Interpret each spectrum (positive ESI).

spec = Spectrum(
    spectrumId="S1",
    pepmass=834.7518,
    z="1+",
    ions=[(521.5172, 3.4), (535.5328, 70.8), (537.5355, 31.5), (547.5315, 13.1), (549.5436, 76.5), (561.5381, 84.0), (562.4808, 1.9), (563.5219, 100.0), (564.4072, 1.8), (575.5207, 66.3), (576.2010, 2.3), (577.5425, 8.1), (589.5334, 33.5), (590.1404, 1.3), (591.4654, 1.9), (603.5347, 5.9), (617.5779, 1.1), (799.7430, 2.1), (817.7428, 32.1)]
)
Composition C52H100NO6+; not identified further. A better scan would help confirm this. tR 69.6 min.

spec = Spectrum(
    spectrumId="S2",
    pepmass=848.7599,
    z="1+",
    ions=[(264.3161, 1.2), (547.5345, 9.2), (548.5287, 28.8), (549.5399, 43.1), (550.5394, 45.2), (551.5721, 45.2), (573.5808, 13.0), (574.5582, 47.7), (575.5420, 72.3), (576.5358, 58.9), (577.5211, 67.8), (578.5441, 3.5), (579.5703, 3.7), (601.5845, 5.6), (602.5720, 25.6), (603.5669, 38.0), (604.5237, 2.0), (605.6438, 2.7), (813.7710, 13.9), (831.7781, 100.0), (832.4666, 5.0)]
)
Best ion formula, uncertain: C53H100NO6+. The selected precursor is its M+2 isotope peak. tR 69.4 min.

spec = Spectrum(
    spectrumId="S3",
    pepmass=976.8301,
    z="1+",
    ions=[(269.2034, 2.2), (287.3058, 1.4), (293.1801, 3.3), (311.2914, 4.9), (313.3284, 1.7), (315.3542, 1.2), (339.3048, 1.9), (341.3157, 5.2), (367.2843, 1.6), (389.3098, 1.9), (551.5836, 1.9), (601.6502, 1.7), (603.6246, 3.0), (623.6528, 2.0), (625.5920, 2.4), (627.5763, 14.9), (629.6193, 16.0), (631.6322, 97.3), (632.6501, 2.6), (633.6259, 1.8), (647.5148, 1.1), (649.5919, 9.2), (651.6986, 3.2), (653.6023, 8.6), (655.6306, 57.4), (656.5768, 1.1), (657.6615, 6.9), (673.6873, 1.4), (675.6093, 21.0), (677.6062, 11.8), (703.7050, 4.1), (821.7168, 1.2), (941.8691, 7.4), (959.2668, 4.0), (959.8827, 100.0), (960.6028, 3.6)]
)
Best ion formula, uncertain: C63H110NO6+. tR 70.7 min.

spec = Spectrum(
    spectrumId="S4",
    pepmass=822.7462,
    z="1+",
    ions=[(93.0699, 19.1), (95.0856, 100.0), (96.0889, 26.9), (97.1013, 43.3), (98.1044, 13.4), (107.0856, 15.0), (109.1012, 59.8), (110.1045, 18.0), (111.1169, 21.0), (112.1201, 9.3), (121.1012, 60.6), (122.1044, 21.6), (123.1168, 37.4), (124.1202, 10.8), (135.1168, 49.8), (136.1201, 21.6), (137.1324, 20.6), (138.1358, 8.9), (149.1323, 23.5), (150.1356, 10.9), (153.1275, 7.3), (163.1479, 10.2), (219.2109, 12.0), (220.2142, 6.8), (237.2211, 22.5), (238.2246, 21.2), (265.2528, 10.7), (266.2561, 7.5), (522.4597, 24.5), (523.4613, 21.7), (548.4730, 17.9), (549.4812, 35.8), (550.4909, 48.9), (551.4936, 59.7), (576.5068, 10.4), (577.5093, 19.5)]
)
Fragments with one fitting formula: 163.1479 C12H19+, 153.1275 C10H17O+, 149.1323 C11H17+, 137.1324 C10H17+, 135.1168 C10H15+, 123.1168 C9H15+, 121.1012 C9H13+, 111.1169 C8H15+, 109.1012 C8H13+, 107.0856 C8H11+, 97.1013 C7H13+, 95.0856 C7H11+, 93.0699 C7H9+. Formula: undetermined. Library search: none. tR 69.1 min.

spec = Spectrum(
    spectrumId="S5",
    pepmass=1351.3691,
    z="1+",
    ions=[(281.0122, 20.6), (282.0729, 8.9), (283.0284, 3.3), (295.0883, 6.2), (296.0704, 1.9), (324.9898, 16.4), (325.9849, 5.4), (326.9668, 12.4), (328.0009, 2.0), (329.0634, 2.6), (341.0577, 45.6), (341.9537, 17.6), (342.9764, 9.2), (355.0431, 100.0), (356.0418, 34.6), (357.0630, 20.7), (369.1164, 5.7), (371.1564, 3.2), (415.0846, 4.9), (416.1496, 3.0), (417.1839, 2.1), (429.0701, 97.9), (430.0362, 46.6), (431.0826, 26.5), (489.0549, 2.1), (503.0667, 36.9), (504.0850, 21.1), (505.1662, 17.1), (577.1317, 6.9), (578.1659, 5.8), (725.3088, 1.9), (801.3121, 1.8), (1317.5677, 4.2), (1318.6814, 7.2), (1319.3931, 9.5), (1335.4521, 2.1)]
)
Likely siloxane background ion. A better scan would help confirm this. Confidence 0.93. tR 70.0 min.

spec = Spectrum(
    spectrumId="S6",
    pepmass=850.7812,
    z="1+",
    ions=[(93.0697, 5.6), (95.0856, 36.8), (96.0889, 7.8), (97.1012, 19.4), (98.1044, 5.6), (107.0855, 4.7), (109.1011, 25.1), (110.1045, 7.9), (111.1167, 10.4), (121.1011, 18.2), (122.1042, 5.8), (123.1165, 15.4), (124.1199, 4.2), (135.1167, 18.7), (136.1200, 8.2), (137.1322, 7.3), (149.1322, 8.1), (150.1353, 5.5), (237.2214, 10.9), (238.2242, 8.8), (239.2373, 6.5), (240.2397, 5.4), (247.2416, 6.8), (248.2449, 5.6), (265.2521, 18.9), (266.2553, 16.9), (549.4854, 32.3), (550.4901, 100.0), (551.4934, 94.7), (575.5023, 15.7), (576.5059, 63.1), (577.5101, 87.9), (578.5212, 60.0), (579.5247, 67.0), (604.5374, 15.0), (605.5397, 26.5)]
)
Fragments with one fitting formula: 149.1322 C11H17+, 137.1322 C10H17+, 135.1167 C10H15+, 123.1165 C9H15+, 121.1011 C9H13+, 111.1167 C8H15+, 109.1011 C8H13+, 97.1012 C7H13+, 95.0856 C7H11+, 93.0697 C7H9+. Formula: undetermined. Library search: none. tR 69.9 min.

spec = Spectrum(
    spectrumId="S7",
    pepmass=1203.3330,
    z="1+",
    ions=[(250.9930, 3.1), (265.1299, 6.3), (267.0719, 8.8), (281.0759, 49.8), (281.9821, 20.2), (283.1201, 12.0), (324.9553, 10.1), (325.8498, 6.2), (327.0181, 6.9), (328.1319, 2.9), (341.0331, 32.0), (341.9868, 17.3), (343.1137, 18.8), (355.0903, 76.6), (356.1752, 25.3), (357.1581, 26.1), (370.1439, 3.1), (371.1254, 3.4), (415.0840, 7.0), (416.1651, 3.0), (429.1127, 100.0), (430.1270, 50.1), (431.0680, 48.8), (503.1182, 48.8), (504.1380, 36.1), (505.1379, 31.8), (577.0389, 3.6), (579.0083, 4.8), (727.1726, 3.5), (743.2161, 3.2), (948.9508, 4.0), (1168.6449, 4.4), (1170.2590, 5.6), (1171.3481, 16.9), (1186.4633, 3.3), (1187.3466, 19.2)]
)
Likely siloxane background ion. A better scan would help confirm this. Confidence 0.93. tR 69.1 min.

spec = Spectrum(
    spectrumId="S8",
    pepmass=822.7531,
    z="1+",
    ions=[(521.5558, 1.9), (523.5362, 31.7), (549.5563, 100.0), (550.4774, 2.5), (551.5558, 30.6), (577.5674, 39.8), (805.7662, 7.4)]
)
Best ion formula, uncertain: C51H100NO6+. A better scan would help confirm this. tR 70.1 min.

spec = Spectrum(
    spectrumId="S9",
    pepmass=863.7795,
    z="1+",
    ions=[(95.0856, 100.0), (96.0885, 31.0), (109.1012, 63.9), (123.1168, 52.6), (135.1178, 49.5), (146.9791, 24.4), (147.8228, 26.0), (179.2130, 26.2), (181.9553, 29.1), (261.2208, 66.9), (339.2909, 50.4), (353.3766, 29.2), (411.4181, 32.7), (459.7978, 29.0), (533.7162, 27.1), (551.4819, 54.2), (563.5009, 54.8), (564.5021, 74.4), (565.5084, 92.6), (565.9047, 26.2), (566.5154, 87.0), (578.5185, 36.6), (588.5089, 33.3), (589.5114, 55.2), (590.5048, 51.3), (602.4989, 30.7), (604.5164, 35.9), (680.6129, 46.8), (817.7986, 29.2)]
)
Best ion formula, uncertain: C53H103N2O6+. Another ion of the same compound would help confirm this. Confidence 0.63. tR 70.0 min.
Peak formulas, by exact mass: 95.0856 C7H11+ | 109.1012 C8H13+ | 123.1168 C9H15+ | 146.9791 C3HNO6+• | 261.2208 C18H29O+ | 339.2909 C24H37N+• | 353.3766 C24H49O+ | 411.4181 C27H55O2+ | 566.5154 C35H68NO4+ | 604.5164 C37H68N2O4+•

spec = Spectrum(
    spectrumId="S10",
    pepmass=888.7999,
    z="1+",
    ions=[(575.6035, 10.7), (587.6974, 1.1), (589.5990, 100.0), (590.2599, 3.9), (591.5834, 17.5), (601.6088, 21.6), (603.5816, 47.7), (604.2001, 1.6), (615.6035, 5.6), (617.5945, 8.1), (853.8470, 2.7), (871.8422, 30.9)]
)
Best ion formula, uncertain: C56H106NO6+. A better scan would help confirm this. tR 70.5 min.

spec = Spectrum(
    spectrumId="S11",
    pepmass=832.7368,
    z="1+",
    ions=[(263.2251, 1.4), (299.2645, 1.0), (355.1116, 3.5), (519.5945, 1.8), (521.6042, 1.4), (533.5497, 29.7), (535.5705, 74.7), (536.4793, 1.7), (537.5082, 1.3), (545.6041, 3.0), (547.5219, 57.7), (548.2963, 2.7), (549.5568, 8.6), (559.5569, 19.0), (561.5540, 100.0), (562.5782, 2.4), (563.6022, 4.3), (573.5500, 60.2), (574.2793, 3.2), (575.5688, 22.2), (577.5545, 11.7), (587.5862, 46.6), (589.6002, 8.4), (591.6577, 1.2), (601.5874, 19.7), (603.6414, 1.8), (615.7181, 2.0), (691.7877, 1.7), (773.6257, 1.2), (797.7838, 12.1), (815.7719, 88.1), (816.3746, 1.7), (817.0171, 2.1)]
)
Best ion formula, uncertain: C52H98NO6+. tR 68.9 min.

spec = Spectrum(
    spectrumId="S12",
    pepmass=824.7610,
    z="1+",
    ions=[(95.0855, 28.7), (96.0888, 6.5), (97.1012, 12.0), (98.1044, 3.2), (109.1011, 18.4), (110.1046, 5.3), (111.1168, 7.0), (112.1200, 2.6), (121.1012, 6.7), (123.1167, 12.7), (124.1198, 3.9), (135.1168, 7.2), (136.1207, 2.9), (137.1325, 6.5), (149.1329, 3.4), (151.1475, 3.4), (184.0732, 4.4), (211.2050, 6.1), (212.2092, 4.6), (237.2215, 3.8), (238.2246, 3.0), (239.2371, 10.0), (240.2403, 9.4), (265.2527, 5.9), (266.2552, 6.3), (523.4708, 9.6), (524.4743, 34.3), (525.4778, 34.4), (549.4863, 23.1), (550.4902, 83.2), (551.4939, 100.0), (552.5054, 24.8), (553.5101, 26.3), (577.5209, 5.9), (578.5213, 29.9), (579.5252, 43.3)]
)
Best ion formula, uncertain: C51H100NO6+. The selected precursor is its M+2 isotope peak. tR 69.9 min.

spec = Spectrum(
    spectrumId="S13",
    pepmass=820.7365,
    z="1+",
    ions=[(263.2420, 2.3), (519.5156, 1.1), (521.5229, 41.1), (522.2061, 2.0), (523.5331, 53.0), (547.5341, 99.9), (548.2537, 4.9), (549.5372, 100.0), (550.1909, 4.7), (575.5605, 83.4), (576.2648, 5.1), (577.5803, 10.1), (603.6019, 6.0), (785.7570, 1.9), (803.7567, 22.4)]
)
Best ion formula, uncertain: C51H98NO6+. A better scan would help confirm this. tR 69.3 min.

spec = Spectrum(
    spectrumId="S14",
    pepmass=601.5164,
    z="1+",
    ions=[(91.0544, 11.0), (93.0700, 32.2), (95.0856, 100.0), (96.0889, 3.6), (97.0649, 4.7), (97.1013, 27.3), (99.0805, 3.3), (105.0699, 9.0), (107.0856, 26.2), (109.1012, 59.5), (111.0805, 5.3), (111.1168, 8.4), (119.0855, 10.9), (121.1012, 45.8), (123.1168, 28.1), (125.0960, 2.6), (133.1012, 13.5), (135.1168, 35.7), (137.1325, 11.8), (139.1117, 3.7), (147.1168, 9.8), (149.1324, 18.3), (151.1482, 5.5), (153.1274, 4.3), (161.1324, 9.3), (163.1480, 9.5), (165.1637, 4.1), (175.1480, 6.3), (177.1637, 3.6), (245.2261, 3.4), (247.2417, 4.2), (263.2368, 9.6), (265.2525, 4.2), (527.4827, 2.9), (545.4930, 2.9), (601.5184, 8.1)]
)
Likely formula C39H70O5 ([M+H-H2O]+, ion C39H69O4+). Confidence 0.84. tR 70.3 min.
Peak formulas, by exact mass: 91.0544 C7H7+ | 93.0700 C7H9+ | 95.0856 C7H11+ | 97.0649 C6H9O+ | 97.1013 C7H13+ | 105.0699 C8H9+ | 107.0856 C8H11+ | 109.1012 C8H13+ | 111.0805 C7H11O+ | 111.1168 C8H15+ | 119.0855 C9H11+ | 121.1012 C9H13+ | 123.1168 C9H15+ | 133.1012 C10H13+ | 135.1168 C10H15+ | 137.1325 C10H17+ | 147.1168 C11H15+ | 149.1324 C11H17+ | 151.1482 C11H19+ | 153.1274 C10H17O+ | 161.1324 C12H17+ | 163.1480 C12H19+ | 165.1637 C12H21+ | 175.1480 C13H19+ | 247.2417 C18H31+ | 263.2368 C18H31O+ | 265.2525 C18H33O+ | 601.5184 precursor

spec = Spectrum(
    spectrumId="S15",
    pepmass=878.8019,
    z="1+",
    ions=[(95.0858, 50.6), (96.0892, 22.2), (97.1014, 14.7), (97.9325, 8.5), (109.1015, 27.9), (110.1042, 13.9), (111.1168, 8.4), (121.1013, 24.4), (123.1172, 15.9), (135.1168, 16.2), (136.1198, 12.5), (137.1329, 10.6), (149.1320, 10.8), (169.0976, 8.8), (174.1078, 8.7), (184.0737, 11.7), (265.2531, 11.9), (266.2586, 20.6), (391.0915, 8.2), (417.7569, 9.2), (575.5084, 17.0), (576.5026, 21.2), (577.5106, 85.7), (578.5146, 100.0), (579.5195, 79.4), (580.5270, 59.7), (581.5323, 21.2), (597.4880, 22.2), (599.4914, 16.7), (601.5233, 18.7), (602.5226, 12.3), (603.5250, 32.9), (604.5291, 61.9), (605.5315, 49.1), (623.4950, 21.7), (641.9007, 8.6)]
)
Fragments with one fitting formula: 149.1320 C11H17+, 137.1329 C10H17+, 135.1168 C10H15+, 123.1172 C9H15+, 121.1013 C9H13+, 111.1168 C8H15+, 109.1015 C8H13+, 97.1014 C7H13+, 95.0858 C7H11+. Formula: undetermined. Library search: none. tR 70.3 min.

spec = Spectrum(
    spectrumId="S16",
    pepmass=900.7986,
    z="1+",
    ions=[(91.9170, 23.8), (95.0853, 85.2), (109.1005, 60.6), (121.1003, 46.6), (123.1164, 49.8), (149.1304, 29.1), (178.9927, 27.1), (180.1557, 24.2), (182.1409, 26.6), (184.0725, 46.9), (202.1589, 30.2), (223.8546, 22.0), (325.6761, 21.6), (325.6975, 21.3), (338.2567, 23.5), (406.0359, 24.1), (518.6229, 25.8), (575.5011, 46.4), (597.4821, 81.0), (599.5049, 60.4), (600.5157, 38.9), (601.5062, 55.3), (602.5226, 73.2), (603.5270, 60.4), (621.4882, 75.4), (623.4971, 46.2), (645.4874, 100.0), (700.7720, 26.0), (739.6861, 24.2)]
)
Fragments with one fitting formula: 123.1164 C9H15+, 109.1005 C8H13+, 95.0853 C7H11+. Formula: undetermined. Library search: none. tR 69.4 min.

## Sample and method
Sample origin: Mus musculus
MS platform: LTQ Orbitrap Velos Pro
Study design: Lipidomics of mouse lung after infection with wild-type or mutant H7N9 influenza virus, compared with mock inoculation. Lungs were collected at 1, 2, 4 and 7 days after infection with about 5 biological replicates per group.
Treatment: mock inoculation (PBS)
Method: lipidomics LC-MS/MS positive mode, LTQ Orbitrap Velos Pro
Time: 7 days
Material: lung
Study: Mouse lung lipidomics response to a wild type infectious clone of H7N9 Influenza virus and mutants
